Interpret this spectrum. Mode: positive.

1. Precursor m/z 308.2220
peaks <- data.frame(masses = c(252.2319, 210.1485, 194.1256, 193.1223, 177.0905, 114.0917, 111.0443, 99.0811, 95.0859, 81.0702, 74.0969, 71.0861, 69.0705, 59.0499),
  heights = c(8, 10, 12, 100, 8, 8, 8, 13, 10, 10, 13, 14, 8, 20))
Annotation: Best ion formula, uncertain: C18H30NO3+. RT = 7.9 min.
Assigned peaks: m/z 193.1223 C12H17O2+; m/z 114.0917 C6H12NO+; m/z 111.0443 C6H7O2+; m/z 99.0811 C6H11O+; m/z 95.0859 C7H11+; m/z 81.0702 C6H9+; m/z 74.0969 C4H12N+; m/z 71.0861 C5H11+; m/z 69.0705 C5H9+; m/z 59.0499 C3H7O+

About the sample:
Source given for the study: environmental samples
Mass spectrometer: Q Exactive HF
Preparation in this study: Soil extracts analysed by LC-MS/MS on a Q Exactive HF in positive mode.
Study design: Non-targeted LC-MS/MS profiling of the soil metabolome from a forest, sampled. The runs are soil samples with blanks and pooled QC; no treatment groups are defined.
Material: forest soil
Method: positive mode LC-MS/MS, Q Exactive HF
Setting: forest
Project: Tuebingen Forest Soil Meta-Metabolome
Keywords: Soil, Meta-Metabolome
